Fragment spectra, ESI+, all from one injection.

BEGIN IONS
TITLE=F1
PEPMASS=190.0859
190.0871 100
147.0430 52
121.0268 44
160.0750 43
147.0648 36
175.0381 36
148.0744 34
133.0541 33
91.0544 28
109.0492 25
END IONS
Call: Ion formula C11H12NO2+; adduct and structure open. This scan alone may not settle the call. Retention 190 s.

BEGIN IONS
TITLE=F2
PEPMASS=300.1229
300.1223 100 C17H18NO4+ precursor
285.1003 15 C16H15NO4+•
284.0925 13 C16H14NO4+
201.1148 7 C13H15NO+•
286.1016 6
298.1096 6
229.1009 4
238.0857 4 C15H12NO2+
240.1035 4
210.0941 4
END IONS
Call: Tentative composition C17H18NO4+. Retention 183 s.

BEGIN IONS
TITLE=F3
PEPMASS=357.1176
165.0540 100 C9H9O3+
123.0439 73 C7H7O2+
163.0388 29 C9H7O3+
145.0272 11 C9H5O2+
135.0419 10
124.0473 7
147.0429 6 C9H7O2+
111.0441 6 C6H7O2+
164.0436 6
139.0434 5
END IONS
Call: Tentatively O=C(CCc1ccc(O)c(O)c1)OC1CC(O)(C(=O)O)CC(O)C1O or a related isomer (C16H20O9, [M+H]+). Class: Organooxygen compounds. Retention 111 s.
Candidates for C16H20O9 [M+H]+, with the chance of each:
- 36% O=C(CCc1ccc(O)c(O)c1)OC1CC(O)(C(=O)O)CC(O)C1O
- 3% O=C(CCc1ccc(O)c(O)c1)OC1C(O)CC(O)(C(=O)O)CC1O (in silico)
- 61% none of these

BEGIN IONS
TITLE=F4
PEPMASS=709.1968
283.0605 100 C16H11O5+
325.0706 65 C18H13O6+
163.0386 29 C9H7O3+
284.0631 25
255.0651 24 C15H11O4+
343.0836 24
301.0674 20
326.0735 16
517.1322 14 C25H25O12+
297.0729 13
END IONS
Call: C32H37O18+; most likely C32H36O18 as [M+H]+. No structure assigned. Retention 162 s.

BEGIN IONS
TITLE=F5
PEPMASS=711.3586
247.1173 100 C11H19O6+
127.0389 23 C6H7O3+
229.1089 22
85.0652 21 C5H9O+
145.0489 19 C6H9O4+
285.1850 14 C19H25O2+
248.1214 13
211.0955 7 C11H15O4+
169.0854 5 C9H13O3+
230.1100 4
END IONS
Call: Tentative composition C36H55O14+. Retention 277 s.

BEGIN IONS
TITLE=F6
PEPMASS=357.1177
163.0389 100 C9H7O3+
165.0545 76 C9H9O3+
123.0436 73 C7H7O2+
135.0426 20
145.0272 10 C9H5O2+
166.0583 8
164.0385 7
117.0339 7 C8H5O+
111.0436 7 C6H7O2+
139.0366 6
END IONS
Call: Tentatively O=C(CCc1ccc(O)c(O)c1)OC1CC(O)(C(=O)O)CC(O)C1O or a related isomer (C16H20O9, [M+H]+). Retention 109 s.
Candidates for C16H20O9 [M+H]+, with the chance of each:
- 36% O=C(CCc1ccc(O)c(O)c1)OC1CC(O)(C(=O)O)CC(O)C1O
- 3% O=C(CCc1ccc(O)c(O)c1)OC1C(O)CC(O)(C(=O)O)CC1O (in silico)
- 61% none of these

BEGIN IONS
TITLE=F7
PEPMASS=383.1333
177.0544 100 C10H9O3+
145.0280 53 C9H5O2+
163.0382 25 C9H7O3+
149.0604 10
178.0565 9
117.0332 7 C8H5O+
146.0327 5
135.0422 4
END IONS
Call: Tentatively Methyl 3-O-feruloylquinate, COC(=O)C1(O)CC(O)C(O)C(OC(=O)C=Cc2ccc(O)c(OC)c2)C1 or a related isomer (C18H22O9, [M+H]+). Retention 212 s.
Candidates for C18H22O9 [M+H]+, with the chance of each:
- 20% Methyl 3-O-feruloylquinate, COC(=O)C1(O)CC(O)C(O)C(OC(=O)C=Cc2ccc(O)c(OC)c2)C1
- 11% COC(=O)C1(O)CC(O)C(OC(=O)C=Cc2ccc(O)c(OC)c2)C(O)C1
- 69% none of these

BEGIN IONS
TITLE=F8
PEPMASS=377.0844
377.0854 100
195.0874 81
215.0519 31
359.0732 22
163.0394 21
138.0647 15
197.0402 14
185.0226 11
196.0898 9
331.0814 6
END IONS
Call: Ion formula C16H18NaO9+; adduct and structure open. Retention 123 s.

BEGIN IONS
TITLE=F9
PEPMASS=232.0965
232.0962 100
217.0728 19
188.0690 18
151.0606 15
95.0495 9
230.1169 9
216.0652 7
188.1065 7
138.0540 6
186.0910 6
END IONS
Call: Ion formula C13H14NO3+; adduct and structure open. This scan alone may not settle the call. Retention 85 s.

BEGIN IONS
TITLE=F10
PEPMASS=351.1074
177.0544 100 C10H9O3+
145.0280 45 C9H5O2+
178.0586 16
117.0336 14 C8H5O+
163.0394 8 C9H7O3+
149.0605 7
195.0651 6 C10H11O4+
228.0992 6
218.1141 6
111.0409 5
END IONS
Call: Ion formula C17H19O8+; adduct and structure open. Class: Cinnamic acids and derivatives. Retention 217 s.
Candidates, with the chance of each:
- 30% 3-O-Feruloylquinic acid, COc1cc(C=CC(=O)OC2CC(O)(C(=O)O)CC(O)C2O)ccc1O as [M+H-H2O]+
- 10% 3-Feruloyl-1,5-quinolactone, COc1cc(C=CC(=O)OC2CC3(O)CC(OC3=O)C2O)ccc1O as [M+H]+
- 8% 4-Feruloyl-1,5-quinolactone, COc1cc(C=CC(=O)OC2C(O)CC3(O)CC2OC3=O)ccc1O as [M+H]+
- 7% 4-Feruloylquinic acid, COc1cc(C=CC(=O)OC2C(O)CC(O)(C(=O)O)CC2O)ccc1O as [M+H-H2O]+
- 4% COc1cc(C=CC(=O)OC2CC(C(=O)O)=CC(O)C2O)ccc1O as [M+H]+
- 41% none of these

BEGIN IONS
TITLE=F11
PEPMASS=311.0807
156.0763 100 C6H10N3O2+ (*Nc1cc(OC)nc(OC)n1)
156.0112 34 C6H6NO2S+ (*S(=O)(=O)c1ccc(N)cc1)
108.0443 33 C6H6NO+
311.0806 20 C12H15N4O4S+ precursor
245.1036 11 C12H13N4O2+
173.0580 9
154.0610 9 C6H8N3O2+ (*Nc1cc(OC)nc(OC)n1)
218.0228 9 C6H8N3O4S+ (*S(=O)(=O)Nc1cc(OC)nc(OC)n1)
92.0498 8 C6H6N+ (*c1ccc(N)cc1)
155.0683 7
END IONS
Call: Likely Sulfadimethoxine, COc1cc(NS(=O)(=O)c2ccc(N)cc2)nc(OC)n1 (C12H14N4O4S, [M+H]+). Retention 260 s.
Candidates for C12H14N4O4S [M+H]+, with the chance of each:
- 79% Sulfadimethoxine, COc1cc(NS(=O)(=O)c2ccc(N)cc2)nc(OC)n1
- 9% sulphamoprine, COc1cc(OC)nc(NS(=O)(=O)c2ccc(N)cc2)n1
- 5% Sulfadoxine, COc1ncnc(NS(=O)(=O)c2ccc(N)cc2)c1OC
- 7% none of these

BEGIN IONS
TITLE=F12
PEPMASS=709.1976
283.0600 100 C16H11O5+
325.0701 80 C18H13O6+
284.0623 31
163.0396 27 C9H7O3+
343.0797 25 C18H15O7+
517.1316 22 C25H25O12+
255.0657 21 C15H11O4+
301.0698 20 C16H13O6+
326.0721 13
297.0782 9
END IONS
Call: C32H37O18+; most likely C32H36O18 as [M+H]+. No structure assigned. Retention 160 s.

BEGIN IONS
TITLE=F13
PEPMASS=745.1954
391.0995 100
377.0850 39
392.1042 27
177.0554 18
163.0372 15 C7H8NaO3+
215.0511 15 C7H12NaO6+
199.0362 13 C10H8NaO3+
378.0886 10
429.0679 8 C17H17O13+
197.0423 6 C7H10NaO5+
END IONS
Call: C33H38NaO18+; most likely C33H38O18 as [M+Na]+. No structure assigned. Class: Organooxygen compounds. Retention 137 s.

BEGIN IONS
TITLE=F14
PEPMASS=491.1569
137.0594 100 C8H9O2+
257.0823 39
137.0230 35 C7H5O3+
189.0556 32
239.0684 24 C15H11O3+
163.0389 23 C9H7O3+
161.0598 19 C10H9O2+
271.0956 17 C16H15O4+
299.0897 15 C17H15O5+
147.0413 11
END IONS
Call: Tentative composition C24H27O11+. This scan alone may not settle the call. Retention 223 s.

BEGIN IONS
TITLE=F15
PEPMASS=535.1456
283.0591 100 C16H11O5+
325.0713 74 C18H13O6+
137.0233 33 C7H5O3+
215.0329 26 C12H7O4+
326.0733 21
167.0835 21
284.0652 18
255.0636 14 C15H11O4+
163.0401 13
299.0535 13 C16H11O6+
END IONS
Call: Tentative composition C25H27O13+. Retention 184 s.

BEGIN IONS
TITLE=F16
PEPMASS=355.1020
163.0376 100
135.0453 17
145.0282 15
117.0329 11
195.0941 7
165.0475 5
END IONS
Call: Ion formula C16H19O9+; adduct and structure open. This ion alone may not settle the call. Retention 157 s.

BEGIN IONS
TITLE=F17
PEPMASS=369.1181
163.0385 100 C9H7O3+
135.0436 17 C8H7O2+
145.0282 13 C9H5O2+
164.0423 8
117.0334 5 C8H5O+
END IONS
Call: C17H21O9+; most likely C17H20O9 as [M+H]+. No structure assigned. Retention 180 s.
Candidates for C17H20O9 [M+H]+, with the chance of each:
- 30% Methyl chlorogenate, COC(=O)C1(O)CC(O)C(O)C(OC(=O)C=Cc2ccc(O)c(O)c2)C1
- 11% Methyl-4-O-caffeoylquinate, COC(=O)C1(O)CC(O)C(OC(=O)C=Cc2ccc(O)c(O)c2)C(O)C1
- 7% 3-O-caffeoyl-1-methylquinic acid, COC1(C(=O)O)CC(O)C(O)C(OC(=O)C=Cc2ccc(O)c(O)c2)C1
- 3% COC1(C(=O)O)CC(O)C(OC(=O)C=Cc2ccc(O)c(O)c2)C(O)C1
- 3% COC1(C(=O)O)CCC(OC(=O)C=Cc2ccc(O)c(O)c2)C(O)C1O
- 46% none of these

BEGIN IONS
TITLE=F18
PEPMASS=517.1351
163.0383 100 C9H7O3+
283.0618 64
265.0494 43 C16H9O4+
284.0601 24
325.0710 18 C18H13O6+
137.0233 15 C7H5O3+
255.0653 15 C15H11O4+
237.0526 15
266.0545 15
241.0519 15
END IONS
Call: Tentative composition C25H25O12+. This scan alone may not settle the call. Retention 211 s.

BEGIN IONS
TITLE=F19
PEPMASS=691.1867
283.0579 100 C16H11O5+
163.0376 51
325.0714 51 C18H13O6+
255.0645 35 C15H11O4+
284.0609 29
499.1236 16 C25H23O11+
301.0689 15 C16H13O6+
233.0478 15
457.1136 15 C23H21O10+
137.0254 14
END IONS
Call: Tentative composition C32H35O17+. Retention 185 s.

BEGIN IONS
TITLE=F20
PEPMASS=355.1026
163.0391 100 C9H7O3+ caffeoyl acylium
145.0277 20 C9H5O2+
135.0436 14 C8H7O2+ (*C=Cc1ccc(O)c(O)c1)
117.0341 10 C8H5O+
END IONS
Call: Likely Chlorogenic Acid, O=C(C=Cc1ccc(O)c(O)c1)OC1CC(O)(C(=O)O)CC(O)C1O (C16H18O9, [M+H]+). Class: Cinnamic acids and derivatives. Retention 152 s.
Candidates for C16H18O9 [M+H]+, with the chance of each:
- 87% Chlorogenic Acid, O=C(C=Cc1ccc(O)c(O)c1)OC1CC(O)(C(=O)O)CC(O)C1O
- 4% Cryptochlorogenic acid, O=C(C=Cc1ccc(O)c(O)c1)OC1C(O)CC(O)(C(=O)O)CC1O
- 9% none of these

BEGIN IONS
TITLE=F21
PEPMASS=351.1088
177.0535 100 C10H9O3+
145.0282 62 C9H5O2+
149.0582 12
178.0596 10
111.0435 9 C6H7O2+
195.0613 7
146.0353 7
163.0389 6 C9H7O3+
END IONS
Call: Ion formula C17H19O8+; adduct and structure open. Retention 216 s.
Candidates, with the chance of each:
- 30% 3-O-Feruloylquinic acid, COc1cc(C=CC(=O)OC2CC(O)(C(=O)O)CC(O)C2O)ccc1O as [M+H-H2O]+
- 10% 3-Feruloyl-1,5-quinolactone, COc1cc(C=CC(=O)OC2CC3(O)CC(OC3=O)C2O)ccc1O as [M+H]+
- 8% 4-Feruloyl-1,5-quinolactone, COc1cc(C=CC(=O)OC2C(O)CC3(O)CC2OC3=O)ccc1O as [M+H]+
- 7% 4-Feruloylquinic acid, COc1cc(C=CC(=O)OC2C(O)CC(O)(C(=O)O)CC2O)ccc1O as [M+H-H2O]+
- 4% COc1cc(C=CC(=O)OC2CC(C(=O)O)=CC(O)C2O)ccc1O as [M+H]+
- 41% none of these

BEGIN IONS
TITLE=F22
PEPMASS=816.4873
136.0746 100 C8H10NO+
501.2713 76
572.3083 62 C29H42N5O7+
338.2071 45
473.2772 28
502.2729 26
573.3121 23
86.0965 15 C5H12N+
348.1923 11
137.0788 10
END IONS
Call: C41H66N7O10+; most likely C41H65N7O10 as [M+H]+. No structure assigned. Retention 328 s.

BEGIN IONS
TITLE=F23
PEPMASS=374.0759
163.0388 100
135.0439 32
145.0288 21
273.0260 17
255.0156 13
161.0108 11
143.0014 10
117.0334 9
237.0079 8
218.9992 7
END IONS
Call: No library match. Formula: undetermined. Retention 132 s.

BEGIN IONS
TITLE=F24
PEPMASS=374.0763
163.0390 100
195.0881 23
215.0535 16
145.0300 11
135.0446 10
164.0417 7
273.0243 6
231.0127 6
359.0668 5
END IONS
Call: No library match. Candidate ion formulas, none certain: C15H15F3N3O3S+ (100% of fragment height). The first would be C15H14F3N3O3S as [M+H]+. Retention 128 s.

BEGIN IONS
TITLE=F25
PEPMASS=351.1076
177.0541 100 C10H9O3+
145.0280 55 C9H5O2+
117.0333 13 C8H5O+
149.0595 13 C9H9O2+
178.0578 7
END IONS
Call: Ion formula C17H19O8+; adduct and structure open. Class: Cinnamic acids and derivatives. Retention 234 s.
Candidates, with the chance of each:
- 30% 3-O-Feruloylquinic acid, COc1cc(C=CC(=O)OC2CC(O)(C(=O)O)CC(O)C2O)ccc1O as [M+H-H2O]+
- 10% 3-Feruloyl-1,5-quinolactone, COc1cc(C=CC(=O)OC2CC3(O)CC(OC3=O)C2O)ccc1O as [M+H]+
- 8% 4-Feruloyl-1,5-quinolactone, COc1cc(C=CC(=O)OC2C(O)CC3(O)CC2OC3=O)ccc1O as [M+H]+
- 7% 4-Feruloylquinic acid, COc1cc(C=CC(=O)OC2C(O)CC(O)(C(=O)O)CC2O)ccc1O as [M+H-H2O]+
- 4% COc1cc(C=CC(=O)OC2CC(C(=O)O)=CC(O)C2O)ccc1O as [M+H]+
- 41% none of these

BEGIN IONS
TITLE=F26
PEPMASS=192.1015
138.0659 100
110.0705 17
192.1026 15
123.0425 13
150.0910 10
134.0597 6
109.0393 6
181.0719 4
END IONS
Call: Ion formula C11H14NO2+; adduct and structure open. This scan alone may not settle the call. Retention 157 s.

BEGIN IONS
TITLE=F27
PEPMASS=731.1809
731.1796 100 C32H36NaO18+ precursor
713.1682 22 C32H34NaO17+
195.0878 17
557.1236 15 C25H26NaO13+
685.1770 15
714.1736 11 C32H35NaO17+•
695.1605 8
325.0725 6 C9H18NaO11+
163.0379 6 C9H7O3+
686.1696 5
END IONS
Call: Tentative composition C32H36NaO18+. Retention 168 s.

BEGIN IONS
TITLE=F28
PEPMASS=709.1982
163.0384 100 C9H7O3+
283.0599 91 C16H11O5+
301.0709 57 C16H13O6+
325.0699 46 C18H13O6+
517.1346 25 C25H25O12+
233.0435 23 C12H9O5+
284.0616 23
343.0798 23 C18H15O7+
137.0237 20 C7H5O3+
217.0708 17 C9H13O6+
END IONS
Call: C32H37O18+; most likely C32H36O18 as [M+H]+. No structure assigned. Retention 173 s.

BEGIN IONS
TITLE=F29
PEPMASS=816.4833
572.3088 100 C29H42N5O7+
501.2733 84
136.0756 67 C8H10NO+
573.3126 33
338.2059 33 C17H28N3O4+
502.2740 30
473.2752 25
685.3932 18
235.1039 13 C7H15N4O5+
348.1906 10
END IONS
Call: C41H66N7O10+; most likely C41H65N7O10 as [M+H]+. No structure assigned. Retention 326 s.

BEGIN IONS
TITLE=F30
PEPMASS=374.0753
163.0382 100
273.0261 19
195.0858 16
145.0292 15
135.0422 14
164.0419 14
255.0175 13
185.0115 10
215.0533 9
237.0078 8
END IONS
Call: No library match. Candidate ion formulas, none certain: C14H17ClN3O7+ (100% of fragment height); C13H17N3O8P+ (100% of fragment height). Retention 129 s.

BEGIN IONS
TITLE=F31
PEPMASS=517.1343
163.0389 100 C9H7O3+
283.0602 72 C16H11O5+
265.0489 41 C16H9O4+
241.0512 19
237.0518 17
255.0660 15 C15H11O4+
137.0240 13 C7H5O3+
325.0720 11
164.0412 10
284.0619 9
END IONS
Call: Tentatively Isochlorogenic acid A, O=C(C=Cc1ccc(O)c(O)c1)OC1CC(O)(C(=O)O)CC(OC(=O)C=Cc2ccc(O)c(O)c2)C1O or a related isomer (C25H24O12, [M+H]+). Retention 216 s.
Candidates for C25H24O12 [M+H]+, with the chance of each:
- 8% O=C(C=Cc1ccc2c(c1)OC(=O)CC(c1ccc(O)c(O)c1)O2)OC1CC(O)(C(=O)O)CC(O)C1O (in silico)
- 7% Cynarin, O=C(C=Cc1ccc(O)c(O)c1)OC1CC(OC(=O)C=Cc2ccc(O)c(O)c2)(C(=O)O)CC(O)C1O
- 6% 3,4-di-O-caffeoylquinic acid, O=C(C=Cc1ccc(O)c(O)c1)OC1CC(O)(C(=O)O)CC(O)C1OC(=O)C=Cc1ccc(O)c(O)c1
- 5% Isochlorogenic acid A, O=C(C=Cc1ccc(O)c(O)c1)OC1CC(O)(C(=O)O)CC(OC(=O)C=Cc2ccc(O)c(O)c2)C1O
- 74% none of these

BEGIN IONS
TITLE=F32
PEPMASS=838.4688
838.4702 100 C41H65N7NaO10+ precursor
725.3784 14 C38H53N4O10+
726.3897 6
835.4254 4
612.2953 3
501.2680 3
679.3730 3
END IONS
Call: C41H65N7NaO10+; most likely C41H65N7O10 as [M+Na]+. No structure assigned. This scan alone may not settle the call. Retention 329 s.

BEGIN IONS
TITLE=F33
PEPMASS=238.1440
178.1221 100 C11H16NO+
136.1120 35 C9H14N+
148.0758 20 C9H10NO+
238.1431 9 C13H20NO3+ precursor
109.0655 8 C7H9O+
119.0855 6 C9H11+
137.0947 6
179.1311 6
150.1259 5
149.0841 4
END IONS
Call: C13H20NO3+; most likely C13H19NO3 as [M+H]+. No structure assigned. Retention 325 s.

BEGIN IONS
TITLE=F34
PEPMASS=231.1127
215.0806 100 C12H11N2O2+
216.0878 45 C12H12N2O2+•
231.1125 41 C13H15N2O2+ precursor
121.0751 23 C7H9N2+
199.0864 15 C12H11N2O+
190.0653 5
175.0625 5
176.1061 4 C11H14NO+
147.0456 4
160.0724 4
END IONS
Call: C13H15N2O2+; most likely C13H14N2O2 as [M+H]+. No structure assigned. Retention 241 s.
Candidates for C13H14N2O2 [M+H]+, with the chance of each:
- 8% 2-methoxy-4-[(E)-2-(5-methyl-1H-pyrazol-3-yl)ethenyl]phenol, COc1cc(C=Cc2cc(C)[nH]n2)ccc1O
- 5% 3-methoxy-4-[(E)-2-(5-methyl-1H-pyrazol-3-yl)ethenyl]phenol, COc1cc(O)ccc1C=Cc1cc(C)[nH]n1
- 4% 2-methoxy-5-[2-(5-methyl-1H-pyrazol-3-yl)ethenyl]phenol, COc1ccc(C=Cc2cc(C)[nH]n2)cc1O
- 83% none of these

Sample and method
Species: Coffea arabica
Acquired on: maXis
Study design: Coffee products (ground, whole-bean and brewed) were profiled by untargeted LC-MS/MS as part of a food metabolomics class project. The design compares solid coffee extracts with brewed liquid coffee extracts across commercial products.
Run details: method: C18 reverse phase UHPLC, maXis Impact HD, ESI positive; extract: ethanol-water (9:1); latitude and longitude as deposited: 32.87 N, 117.23 W; material: brewed liquid coffee; coffee form: ground
Study: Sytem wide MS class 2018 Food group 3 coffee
Tags: coffee, food, GFOP
